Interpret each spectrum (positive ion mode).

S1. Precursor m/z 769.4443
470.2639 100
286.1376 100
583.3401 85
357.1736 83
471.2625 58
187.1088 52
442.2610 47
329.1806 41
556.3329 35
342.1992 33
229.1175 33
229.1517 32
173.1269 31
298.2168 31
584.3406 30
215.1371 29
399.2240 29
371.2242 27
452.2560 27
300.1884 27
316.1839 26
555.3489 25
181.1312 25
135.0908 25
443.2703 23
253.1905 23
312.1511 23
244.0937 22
Small ions: 135.0908 C8H11N2+. Formula: undetermined. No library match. RT 276 s.

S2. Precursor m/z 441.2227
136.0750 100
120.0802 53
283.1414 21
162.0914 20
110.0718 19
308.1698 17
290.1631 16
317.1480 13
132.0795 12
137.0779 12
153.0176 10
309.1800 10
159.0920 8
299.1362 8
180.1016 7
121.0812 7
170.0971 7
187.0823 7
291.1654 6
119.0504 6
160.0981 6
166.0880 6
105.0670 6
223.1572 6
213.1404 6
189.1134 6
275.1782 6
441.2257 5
Small ions: 132.0795 C9H10N+, 120.0802 C8H10N+. Commonly read as 120.0802 (phenylalanine immonium), though other structures fit. Formula: undetermined. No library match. RT 271 s.

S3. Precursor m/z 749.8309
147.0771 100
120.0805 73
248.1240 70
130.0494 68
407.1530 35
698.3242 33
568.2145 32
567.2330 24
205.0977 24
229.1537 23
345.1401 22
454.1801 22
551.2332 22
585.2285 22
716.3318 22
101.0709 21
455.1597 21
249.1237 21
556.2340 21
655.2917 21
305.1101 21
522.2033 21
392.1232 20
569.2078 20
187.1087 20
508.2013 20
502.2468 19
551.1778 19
Small ions: 130.0494 C5H8NO3+, 120.0805 C8H10N+, 101.0709 C4H9N2O+. Commonly read as 120.0805 (phenylalanine immonium), though other structures fit. Formula: undetermined. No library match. RT 278 s.

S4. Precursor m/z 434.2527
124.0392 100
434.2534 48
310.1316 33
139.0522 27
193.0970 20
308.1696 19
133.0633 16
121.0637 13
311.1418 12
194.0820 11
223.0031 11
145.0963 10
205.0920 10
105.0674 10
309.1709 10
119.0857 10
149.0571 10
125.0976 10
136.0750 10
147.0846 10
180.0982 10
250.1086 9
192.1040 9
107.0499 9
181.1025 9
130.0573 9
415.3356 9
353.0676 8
Small ions: 145.0963 C6H13N2O2+, 124.0392 C6H6NO2+, 119.0857 C9H11+. Formula: undetermined. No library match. RT 292 s.

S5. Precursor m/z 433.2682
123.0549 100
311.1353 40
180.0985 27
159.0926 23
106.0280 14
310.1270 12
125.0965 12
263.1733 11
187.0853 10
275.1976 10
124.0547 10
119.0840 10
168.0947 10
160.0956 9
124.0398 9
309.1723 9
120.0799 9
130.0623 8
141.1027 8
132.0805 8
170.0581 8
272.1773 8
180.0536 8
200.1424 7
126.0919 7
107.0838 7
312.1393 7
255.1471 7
Small ions: 125.0965 C8H13O+, 124.0398 C6H6NO2+, 120.0799 C8H10N+. Formula: undetermined. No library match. RT 300 s.

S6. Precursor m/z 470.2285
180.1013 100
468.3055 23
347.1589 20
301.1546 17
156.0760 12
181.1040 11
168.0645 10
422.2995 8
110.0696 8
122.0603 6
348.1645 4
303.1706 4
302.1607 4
Small ions: 156.0760 C6H10N3O2+, 122.0603 C7H8NO+. Formula: undetermined. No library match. RT 313 s.

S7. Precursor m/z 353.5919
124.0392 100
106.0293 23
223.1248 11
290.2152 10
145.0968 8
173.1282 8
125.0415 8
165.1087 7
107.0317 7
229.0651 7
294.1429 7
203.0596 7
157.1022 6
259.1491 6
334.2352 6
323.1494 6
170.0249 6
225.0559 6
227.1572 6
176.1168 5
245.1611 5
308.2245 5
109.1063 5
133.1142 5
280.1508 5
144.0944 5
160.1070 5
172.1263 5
Small ions: 145.0968 C6H13N2O2+, 124.0392 C6H6NO2+. Formula: undetermined. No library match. RT 325 s.

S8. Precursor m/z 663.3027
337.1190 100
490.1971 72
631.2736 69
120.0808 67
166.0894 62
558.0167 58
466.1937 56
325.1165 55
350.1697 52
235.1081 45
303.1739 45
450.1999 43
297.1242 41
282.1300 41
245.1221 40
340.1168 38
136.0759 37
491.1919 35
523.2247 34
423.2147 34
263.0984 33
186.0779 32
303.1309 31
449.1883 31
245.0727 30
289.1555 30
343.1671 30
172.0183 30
Precursor loses CH4O to 631.2736. C35H43N4O9+; most likely C35H42N4O9 as [M+H]+. No structure assigned. This scan alone may not settle the call. Confidence 0.89. RT 312 s.
Ranked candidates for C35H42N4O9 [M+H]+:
- COC(=O)C1C(=O)c2c([nH]c(Cc3[nH]c(C=O)c(C)c3CCO)c2C)C1c1[nH]c(CC2NC(=O)C(CCO)=C2C)c(C)c1CCC(=O)O (in silico), p=17%
- something else, p=83%

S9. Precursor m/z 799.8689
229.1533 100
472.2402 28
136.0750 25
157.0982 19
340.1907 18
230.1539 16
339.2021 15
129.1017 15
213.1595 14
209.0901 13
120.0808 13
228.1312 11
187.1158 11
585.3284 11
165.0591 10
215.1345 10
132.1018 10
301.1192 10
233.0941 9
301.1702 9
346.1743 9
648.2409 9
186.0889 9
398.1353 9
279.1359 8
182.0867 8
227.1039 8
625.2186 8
Small ions: 132.1018 C6H14NO2+, 120.0808 C8H10N+. Formula: undetermined. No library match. RT 284 s.

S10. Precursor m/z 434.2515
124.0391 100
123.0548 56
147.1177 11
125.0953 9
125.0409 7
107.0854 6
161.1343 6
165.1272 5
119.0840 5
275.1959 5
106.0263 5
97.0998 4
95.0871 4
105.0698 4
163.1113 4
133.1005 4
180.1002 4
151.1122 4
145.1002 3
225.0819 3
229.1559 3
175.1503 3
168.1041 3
Small ions: 165.1272 C11H17O+, 124.0391 C6H6NO2+, 107.0854 C8H11+. Formula: undetermined. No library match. RT 318 s.

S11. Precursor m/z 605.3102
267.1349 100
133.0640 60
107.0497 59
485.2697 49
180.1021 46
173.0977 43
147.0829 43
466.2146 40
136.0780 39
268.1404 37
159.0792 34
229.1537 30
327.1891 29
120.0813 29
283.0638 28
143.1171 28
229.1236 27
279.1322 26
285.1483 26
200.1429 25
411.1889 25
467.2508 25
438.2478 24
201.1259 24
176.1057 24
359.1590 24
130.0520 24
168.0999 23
Small ions: 120.0813 C8H10N+, 107.0497 C7H7O+. Commonly read as 120.0813 (phenylalanine immonium), though other structures fit. Formula: undetermined. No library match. RT 309 s.

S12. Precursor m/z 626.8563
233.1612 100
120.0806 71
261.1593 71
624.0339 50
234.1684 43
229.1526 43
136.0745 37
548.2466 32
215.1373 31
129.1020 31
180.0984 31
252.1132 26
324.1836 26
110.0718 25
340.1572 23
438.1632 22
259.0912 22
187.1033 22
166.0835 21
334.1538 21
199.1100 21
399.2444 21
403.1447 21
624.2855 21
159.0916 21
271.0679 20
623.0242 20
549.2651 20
Small ions: 159.0916 C10H11N2+, 129.1020 C6H13N2O+, 120.0806 C8H10N+. Commonly read as 159.0916 (tryptophan immonium), 120.0806 (phenylalanine immonium), though other structures fit. Formula: undetermined. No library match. RT 262 s.

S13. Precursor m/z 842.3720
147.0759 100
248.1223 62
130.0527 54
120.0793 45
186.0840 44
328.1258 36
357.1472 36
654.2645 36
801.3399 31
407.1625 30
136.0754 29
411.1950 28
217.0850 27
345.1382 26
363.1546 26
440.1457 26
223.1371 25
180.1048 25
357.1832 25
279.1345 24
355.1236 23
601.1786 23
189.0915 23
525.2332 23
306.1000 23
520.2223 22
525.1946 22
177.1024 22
Small ions: 147.0759 C5H11N2O3+, 136.0754 C8H10NO+. Commonly read as 136.0754 (tyrosine immonium), though other structures fit. Formula: undetermined. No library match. RT 275 s.

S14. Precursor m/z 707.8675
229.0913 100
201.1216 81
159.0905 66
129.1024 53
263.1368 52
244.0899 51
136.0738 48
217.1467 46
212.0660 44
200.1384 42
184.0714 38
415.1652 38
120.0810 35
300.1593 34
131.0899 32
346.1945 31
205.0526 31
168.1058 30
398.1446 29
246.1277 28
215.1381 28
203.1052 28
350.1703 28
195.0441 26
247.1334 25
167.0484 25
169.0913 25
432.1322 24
Small ions: 159.0905 C10H11N2+, 129.1024 C6H13N2O+, 120.0810 C8H10N+. Commonly read as 159.0905 (tryptophan immonium), 120.0810 (phenylalanine immonium), though other structures fit. Formula: undetermined. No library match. RT 292 s.

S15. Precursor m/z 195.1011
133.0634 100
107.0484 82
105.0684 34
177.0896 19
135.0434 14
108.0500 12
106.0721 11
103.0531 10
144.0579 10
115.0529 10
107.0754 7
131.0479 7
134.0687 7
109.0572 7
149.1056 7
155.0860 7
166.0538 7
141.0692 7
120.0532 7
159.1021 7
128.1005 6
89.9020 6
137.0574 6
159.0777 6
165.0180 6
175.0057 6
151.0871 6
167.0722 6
Precursor loses H2O to 177.0896. C11H15O3+; most likely C11H14O3 as [M+H]+. No structure assigned. Confidence 0.77. RT 299 s.

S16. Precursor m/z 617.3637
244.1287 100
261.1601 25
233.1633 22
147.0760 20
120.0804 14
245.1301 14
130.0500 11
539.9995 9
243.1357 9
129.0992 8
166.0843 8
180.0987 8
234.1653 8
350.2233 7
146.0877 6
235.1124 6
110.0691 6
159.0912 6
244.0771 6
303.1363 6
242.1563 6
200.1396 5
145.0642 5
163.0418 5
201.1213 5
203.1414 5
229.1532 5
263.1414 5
C31H49N6O7+; most likely C31H48N6O7 as [M+H]+. No structure assigned. This scan alone may not settle the call. Confidence 0.91. RT 263 s.

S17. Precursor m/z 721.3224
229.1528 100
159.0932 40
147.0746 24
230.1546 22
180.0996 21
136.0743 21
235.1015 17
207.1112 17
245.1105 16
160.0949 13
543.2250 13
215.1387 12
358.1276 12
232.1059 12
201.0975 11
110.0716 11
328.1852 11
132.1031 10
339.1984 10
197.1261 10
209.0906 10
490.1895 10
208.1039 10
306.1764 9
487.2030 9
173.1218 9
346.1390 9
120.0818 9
Formula: undetermined. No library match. RT 273 s.

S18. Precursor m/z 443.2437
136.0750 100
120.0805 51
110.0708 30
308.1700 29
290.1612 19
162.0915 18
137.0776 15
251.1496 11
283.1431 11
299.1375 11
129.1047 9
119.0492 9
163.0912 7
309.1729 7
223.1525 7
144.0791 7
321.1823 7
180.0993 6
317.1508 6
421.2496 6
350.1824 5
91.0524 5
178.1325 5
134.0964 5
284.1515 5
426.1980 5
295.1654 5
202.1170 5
Small ions: 134.0964 C9H12N+, 120.0805 C8H10N+, 110.0708 C5H8N3+. Commonly read as 120.0805 (phenylalanine immonium), 110.0708 (histidine immonium), though other structures fit. Formula: undetermined. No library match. RT 270 s.

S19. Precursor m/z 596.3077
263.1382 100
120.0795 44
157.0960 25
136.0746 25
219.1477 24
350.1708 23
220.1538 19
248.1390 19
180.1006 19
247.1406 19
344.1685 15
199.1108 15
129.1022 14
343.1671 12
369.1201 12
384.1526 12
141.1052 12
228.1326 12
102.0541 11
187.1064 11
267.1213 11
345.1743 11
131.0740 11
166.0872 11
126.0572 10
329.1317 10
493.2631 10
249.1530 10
Small ions: 129.1022 C6H13N2O+, 120.0795 C8H10N+, 102.0541 C4H8NO2+. Commonly read as 120.0795 (phenylalanine immonium), though other structures fit. Formula: undetermined. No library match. RT 279 s.

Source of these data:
Listed for the study as a whole: Homo sapiens, Rattus norvegicus
Instrument: maXis
Preparation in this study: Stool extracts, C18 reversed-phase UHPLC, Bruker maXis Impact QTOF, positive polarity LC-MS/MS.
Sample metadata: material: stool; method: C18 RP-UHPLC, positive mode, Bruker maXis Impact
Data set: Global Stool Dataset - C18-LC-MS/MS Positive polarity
Tags: Stool
Accession: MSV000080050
